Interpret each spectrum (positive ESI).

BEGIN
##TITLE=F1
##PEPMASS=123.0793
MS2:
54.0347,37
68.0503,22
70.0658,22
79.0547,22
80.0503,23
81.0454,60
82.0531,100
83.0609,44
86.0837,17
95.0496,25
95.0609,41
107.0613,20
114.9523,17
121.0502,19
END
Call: Small ions: 107.0613 C6H7N2+, 95.0609 C5H7N2+, 95.0496 C6H7O+, 83.0609 C4H7N2+, 81.0454 C4H5N2+, 80.0503 C5H6N+, 79.0547 C6H7+, 70.0658 C4H8N+, 68.0503 C4H6N+. No confident formula. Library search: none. Retention 13.5 min. Collision energy 55.

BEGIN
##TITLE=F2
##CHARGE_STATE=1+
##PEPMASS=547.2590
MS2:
69.0707,5 C5H9+
86.0971,11 C5H12N+
178.0779,41 C14H10+•
179.0858,100 C14H11+
180.0891,7
END
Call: Ion formula probably C35H35N2O4+. Retention 13.5 min. Collision energy 55.

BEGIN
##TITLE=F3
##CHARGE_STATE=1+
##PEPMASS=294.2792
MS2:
55.0551,14 C4H7+
57.0707,9 C4H9+
67.0550,10 C5H7+
69.0707,11 C5H9+
70.0659,8 C4H8N+
81.0706,10 C6H9+
94.0657,14 C6H8N+
95.0498,9 C6H7O+
95.0861,10 C7H11+
96.0451,6 C5H6NO+
97.0527,9
98.0606,37 C5H8NO+
110.0604,7 C6H8NO+
294.2794,100 C19H36NO+ precursor
END
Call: C19H36NO+; most likely C19H35NO as [M+H]+. No structure assigned. Retention 13.5 min. Collision energy 55.

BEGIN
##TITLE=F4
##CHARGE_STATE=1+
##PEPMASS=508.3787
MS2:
57.0707,5 C4H9+
178.0779,46 C14H10+•
179.0857,100 C14H11+
180.0893,7
286.3111,5 C18H40NO+
304.8750,6
END
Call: Ion formula probably C33H50NO3+. Retention 13.6 min. Collision energy 55.

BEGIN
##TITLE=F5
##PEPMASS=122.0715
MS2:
54.0347,11 C3H4N+ loss of C3H4N2
65.0394,69 C5H5+ loss of CH3N3
66.0427,10
81.0454,23 C4H5N2+ loss of C2H3N
82.0532,12
91.0548,4
93.0341,11
95.0498,4
95.0609,10 C5H7N2+ loss of HCN
103.0547,3
105.0451,4 C6H5N2+ loss of NH3
111.0445,14
112.0478,4
122.0716,100 C6H8N3+ precursor
END
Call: Ion formula probably C6H8N3+. Retention 13.6 min. Collision energy 55.

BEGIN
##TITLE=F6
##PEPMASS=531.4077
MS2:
55.0187,6 C3H3O+
57.0707,19 C4H9+
58.9958,6 C2H3S+
71.0863,9 C5H11+
73.0291,13 C3H5O2+
77.0063,10 C2H5OS+
85.1018,5 C6H13+
91.0548,12 C7H7+
105.0010,50 C3H5O2S+
119.0859,100 C9H11+
120.0890,5
133.0650,9 C9H9O+
END
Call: Tentatively Didodecyl 3,3'-sulphinylbispropionate, CCCCCCCCCCCCOC(=O)CC[S+]([O-])CCC(=O)OCCCCCCCCCCCC or a related isomer (C30H58O5S, [M+H]+). Retention 13.6 min. Collision energy 55.
Structure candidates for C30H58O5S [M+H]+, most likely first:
  53% Didodecyl 3,3'-sulphinylbispropionate, CCCCCCCCCCCCOC(=O)CC[S+]([O-])CCC(=O)OCCCCCCCCCCCC
  47% other

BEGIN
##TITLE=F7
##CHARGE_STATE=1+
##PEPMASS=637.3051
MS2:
57.0707,57 C4H9+
83.0498,100 C5H7O+
91.0549,18 C7H7+
98.9848,12 H4O4P+
105.0704,13 C8H9+
141.0700,23 C11H9+
147.1170,86 C11H15+
151.0157,19 C4H8O4P+
159.0806,19 C11H11O+
175.0158,27 C6H8O4P+
227.0470,17 C10H12O4P+
239.0471,15 C11H12O4P+
337.0239,92
393.0865,13
END
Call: Ion formula probably C33H51O8P2+. Retention 13.6 min. Collision energy 55.
Structure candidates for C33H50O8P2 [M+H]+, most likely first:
  49% CC(C)(C)c1ccc(OP2(=O)OCC3(CO2)COP(=O)(Oc2ccc(C(C)(C)C)cc2C(C)(C)C)OC3)c(C(C)(C)C)c1
  51% other

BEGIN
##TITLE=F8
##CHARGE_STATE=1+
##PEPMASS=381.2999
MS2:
55.0551,83 C4H7+
57.0707,21 C4H9+
67.0550,62 C5H7+
69.0707,100 C5H9+
79.0549,27 C6H7+
81.0706,63 C6H9+
83.0862,56 C6H11+
93.0705,32 C7H9+
95.0861,64 C7H11+
97.1018,22 C7H13+
107.0861,15 C8H11+
109.1017,20 C8H13+
121.1016,16 C9H13+
202.9256,17
END
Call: Ion formula probably C23H41O4+. Retention 13.6 min. Collision energy 55.

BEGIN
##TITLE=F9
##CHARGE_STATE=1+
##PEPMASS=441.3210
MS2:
55.0551,73 C4H7+
57.0707,63 C4H9+
67.0550,72 C5H7+
69.0707,100 C5H9+
71.0864,43 C5H11+
79.0550,34 C6H7+
81.0706,90 C6H9+
83.0862,56 C6H11+
93.0704,44 C7H9+
95.0861,81 C7H11+
97.1018,31 C7H13+
105.0341,81 C7H5O+
109.1015,34 C8H13+
121.1015,36 C9H13+
END
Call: C25H45O6+; most likely C25H44O6 as [M+H]+. No structure assigned. Retention 13.6 min. Collision energy 55.

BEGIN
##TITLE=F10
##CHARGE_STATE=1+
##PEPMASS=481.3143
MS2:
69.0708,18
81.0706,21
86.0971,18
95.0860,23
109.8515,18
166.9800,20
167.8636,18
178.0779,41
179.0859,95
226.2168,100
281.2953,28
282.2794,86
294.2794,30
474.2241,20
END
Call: Small ions: 95.0860 C7H11+, 86.0971 C5H12N+, 81.0706 C6H9+. No confident formula. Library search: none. Retention 13.6 min. Collision energy 55.

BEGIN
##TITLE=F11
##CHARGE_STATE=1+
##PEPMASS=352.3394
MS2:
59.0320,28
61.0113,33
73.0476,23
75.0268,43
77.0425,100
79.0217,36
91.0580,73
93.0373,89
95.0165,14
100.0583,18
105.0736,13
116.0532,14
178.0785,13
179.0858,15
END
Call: No confident formula. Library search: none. Retention 13.6 min. Collision energy 55.

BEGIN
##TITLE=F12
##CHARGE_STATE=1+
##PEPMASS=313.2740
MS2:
53.0030,6 C3HO+
55.0551,19 C4H7+
57.0343,41 C3H5O+
57.0707,100 C4H9+
67.0550,23 C5H7+
69.0707,20 C5H9+
71.0863,43 C5H11+
81.0706,26 C6H9+
83.0862,13 C6H11+
85.1020,22 C6H13+
95.0861,35 C7H11+
97.1017,7 C7H13+
109.1016,15 C8H13+
304.8705,33
END
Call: A weak lead: MG 16:0, C19H38O4, [M+H-H2O]+. Retention 13.6 min. Collision energy 55.

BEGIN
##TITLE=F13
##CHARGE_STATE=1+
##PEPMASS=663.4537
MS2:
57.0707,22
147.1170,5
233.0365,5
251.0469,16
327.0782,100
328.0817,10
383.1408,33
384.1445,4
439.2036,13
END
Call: C42H64O4P+; most likely C42H63O4P as [M+H]+. No structure assigned. Retention 13.6 min. Collision energy 55.

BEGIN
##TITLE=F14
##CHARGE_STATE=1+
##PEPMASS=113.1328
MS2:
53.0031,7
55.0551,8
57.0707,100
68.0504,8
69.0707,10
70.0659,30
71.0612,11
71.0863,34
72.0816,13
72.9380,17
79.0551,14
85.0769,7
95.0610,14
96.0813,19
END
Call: Possibly a dimer of the ion at 57.0707. Losses from the precursor: C3H6 to 71.0863, C4H8 to 57.0707. Small ions: 71.0863 C5H11+, 69.0707 C5H9+. No confident formula. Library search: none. Retention 13.6 min. Collision energy 55.

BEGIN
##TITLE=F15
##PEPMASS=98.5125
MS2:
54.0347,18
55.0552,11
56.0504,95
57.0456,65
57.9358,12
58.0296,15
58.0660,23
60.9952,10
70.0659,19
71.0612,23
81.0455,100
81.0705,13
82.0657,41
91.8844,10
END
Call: No confident formula. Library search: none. The spectrum may be mixed. Retention 13.6 min. Collision energy 55.

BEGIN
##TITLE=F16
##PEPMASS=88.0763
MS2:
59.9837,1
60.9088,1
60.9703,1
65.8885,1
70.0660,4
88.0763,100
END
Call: Losses from the precursor: H2O to 70.0660. Small ions: 70.0660 C4H8N+. No confident formula. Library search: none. Retention 13.6 min. Collision energy 55.

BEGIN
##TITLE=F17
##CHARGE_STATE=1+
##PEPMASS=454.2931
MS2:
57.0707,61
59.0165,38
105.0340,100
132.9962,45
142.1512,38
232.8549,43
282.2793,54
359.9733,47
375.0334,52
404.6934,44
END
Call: Ion formula probably C21H45NO7P+. Much of the strong signal is not assigned to this ion. Retention 13.6 min. Collision energy 55.

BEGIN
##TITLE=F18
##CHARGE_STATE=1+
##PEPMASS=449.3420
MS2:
55.0551,60 C4H7+
57.0707,41 C4H9+
69.0706,69 C5H9+
83.0862,51 C6H11+
105.0339,61 C7H5O+
159.0807,37 C11H11O+
171.0805,52 C12H11O+
178.0779,50 C14H10+•
179.0861,74 C14H11+
187.0756,100 C12H11O2+
211.0759,33 C14H11O2+
221.0965,37 C16H13O+
225.0911,72 C15H13O2+
238.0993,29 C16H14O2+•
END
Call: C31H45O2+; most likely C31H44O2 as [M+H]+. No structure assigned. Likely class: Prenol lipids. Retention 13.6 min. Collision energy 55.
Structure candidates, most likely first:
  19% CC(=CCC1=C(C)C(=O)c2ccccc2C1=O)CCC=C(C)CCCC(C)CCCC(C)C as [M+H]+
  6% Phytonadione epoxide, (E,2S,3R)-, CC(=CCC12OC1(C)C(=O)c1ccccc1C2=O)CCCC(C)CCCC(C)CCCC(C)C as [M+H-H2O]+
  4% C#CC(C)(CCCC(C)CCCC(C)CCCC(C)C)C1=C(C)C(=O)c2ccccc2C1=O as [M+H]+
  71% other

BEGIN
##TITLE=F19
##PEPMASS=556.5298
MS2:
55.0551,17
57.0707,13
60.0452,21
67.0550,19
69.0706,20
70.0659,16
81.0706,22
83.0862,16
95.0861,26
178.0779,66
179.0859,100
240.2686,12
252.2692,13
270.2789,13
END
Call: Composition C34H70NO4+; not identified further. Retention 13.6 min. Collision energy 55.

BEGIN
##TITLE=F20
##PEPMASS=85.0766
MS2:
56.0504,4 C3H6N+ loss of CH3N
57.0536,5
58.0660,21 C3H8N+ loss of HCN
59.8869,4
66.0347,5
68.0503,29 C4H6N+ loss of NH3
85.0767,100 C4H9N2+ precursor
END
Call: C4H9N2+; most likely C4H8N2 as [M+H]+. No structure assigned. Retention 13.7 min. Collision energy 55.

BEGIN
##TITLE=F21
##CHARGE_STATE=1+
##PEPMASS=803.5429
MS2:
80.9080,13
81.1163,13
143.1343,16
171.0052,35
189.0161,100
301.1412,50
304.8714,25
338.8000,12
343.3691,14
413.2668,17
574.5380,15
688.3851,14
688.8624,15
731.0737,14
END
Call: Ion formula probably C48H76NaO8+. Retention 13.7 min. Collision energy 55.

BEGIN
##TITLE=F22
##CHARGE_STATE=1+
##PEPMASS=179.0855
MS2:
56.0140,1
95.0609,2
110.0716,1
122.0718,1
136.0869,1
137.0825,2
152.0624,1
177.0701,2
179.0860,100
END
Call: Composition C14H11+; not identified further. A better scan would help confirm this. Retention 13.7 min. Collision energy 55.

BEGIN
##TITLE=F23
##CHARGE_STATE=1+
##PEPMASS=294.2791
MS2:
55.0551,14 C4H7+
57.0707,9 C4H9+
67.0550,9 C5H7+
69.0707,12 C5H9+
70.0659,10 C4H8N+
81.0705,11 C6H9+
94.0658,13 C6H8N+
95.0497,8 C6H7O+
95.0862,12 C7H11+
97.0527,8
98.0606,28 C5H8NO+
109.1017,7 C8H13+
112.0760,8 C6H10NO+
294.2794,100 C19H36NO+ precursor
END
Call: C19H36NO+; most likely C19H35NO as [M+H]+. No structure assigned. Retention 13.7 min. Collision energy 55.

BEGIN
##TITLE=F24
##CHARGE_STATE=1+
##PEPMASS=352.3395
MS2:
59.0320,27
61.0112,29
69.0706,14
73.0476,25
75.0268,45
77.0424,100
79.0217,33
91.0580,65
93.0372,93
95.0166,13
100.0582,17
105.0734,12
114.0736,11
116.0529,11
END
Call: Small ions: 69.0706 C5H9+. No confident formula. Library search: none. Retention 13.8 min. Collision energy 55.

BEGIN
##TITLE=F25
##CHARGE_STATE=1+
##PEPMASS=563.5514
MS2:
55.0551,49 C4H7+
57.0707,50 C4H9+
67.0549,31 C5H7+
69.0706,94 C5H9+
81.0704,36 C6H9+
83.0862,57 C6H11+
86.0971,28 C5H12N+
93.0704,22 C7H9+
95.0862,39 C7H11+
97.1017,41 C7H13+
107.0860,22 C8H11+
178.0778,65
179.0859,100
431.2222,30
END
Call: Composition C36H71N2O2+; not identified further. A better scan would help confirm this. Retention 13.8 min. Collision energy 55.

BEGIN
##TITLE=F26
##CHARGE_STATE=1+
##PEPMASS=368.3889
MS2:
57.0707,58 C4H9+
69.0706,15 C5H9+
71.0862,15 C5H11+
74.0972,16 C4H12N+
88.0762,27 C4H10NO+
95.0861,17 C7H11+
102.0918,27 C5H12NO+
130.0655,41
130.1592,100 C8H20N+
203.9306,43
256.2639,42 C16H34NO+
304.8786,24
312.3259,69
368.3890,88 C24H50NO+ precursor
END
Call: C24H50NO+; most likely C24H49NO as [M+H]+. No structure assigned. Likely class: Fatty Acyls. Retention 13.8 min. Collision energy 55.
Structure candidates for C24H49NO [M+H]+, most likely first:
  21% N,N-dibutylhexadecanamide, CCCCCCCCCCCCCCCC(=O)N(CCCC)CCCC
  6% N-octylhexadecanamide, CCCCCCCCCCCCCCCC(=O)NCCCCCCCC
  4% N-butylicosanamide, CCCCCCCCCCCCCCCCCCCC(=O)NCCCC
  3% CCCCCCCCCCCCCCCC(=O)N(CC(C)C)CC(C)C (in silico)
  66% other

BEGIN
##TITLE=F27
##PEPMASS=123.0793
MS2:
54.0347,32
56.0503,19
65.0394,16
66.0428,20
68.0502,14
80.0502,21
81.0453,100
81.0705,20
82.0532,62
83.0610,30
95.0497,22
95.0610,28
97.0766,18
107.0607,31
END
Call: Small ions: 107.0607 C6H7N2+, 95.0610 C5H7N2+, 95.0497 C6H7O+, 83.0610 C4H7N2+, 81.0705 C6H9+, 81.0453 C4H5N2+, 80.0502 C5H6N+, 68.0502 C4H6N+, 65.0394 C5H5+. No confident formula. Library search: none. Retention 13.8 min. Collision energy 55.

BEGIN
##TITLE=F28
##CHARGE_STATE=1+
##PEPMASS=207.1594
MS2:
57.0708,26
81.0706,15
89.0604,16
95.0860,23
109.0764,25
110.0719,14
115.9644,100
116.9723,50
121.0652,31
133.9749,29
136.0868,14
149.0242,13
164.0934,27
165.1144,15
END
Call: Ion formula probably C10H23O4+. The call may need more than this one scan. Much of the strong signal is not assigned to this ion. Retention 13.8 min. Collision energy 55.

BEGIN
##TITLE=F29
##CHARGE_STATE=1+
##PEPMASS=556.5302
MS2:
55.0551,62 C4H7+
60.0452,83 C2H6NO+
67.0550,80 C5H7+
69.0707,72 C5H9+
70.0659,56 C4H8N+
81.0706,99 C6H9+
83.0862,51 C6H11+
95.0861,100 C7H11+
109.1016,44 C8H13+
178.0780,61
179.0858,89
240.2689,41 C16H34N+
252.2689,83 C17H34N+
270.2793,65
END
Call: C34H70NO4+; most likely C34H69NO4 as [M+H]+. No structure assigned. Retention 13.8 min. Collision energy 55.

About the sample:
Organism or sample type: Bacteroides fragilis
Instrument: Thermo Q-Exactive HF
Time: 24 h
Material: microbial cells
Method: Fmoc-derivatization-LC-HRMS
Strain: ATCC 25285
Treatment: 13C-labelled inulin tracer
Run details: sample source: Bacteroides fragilis cells
Title: Investigation of polyamine biosynthesis and metabolism in gut microbiome by stale isotope resolved metabolomics
Repository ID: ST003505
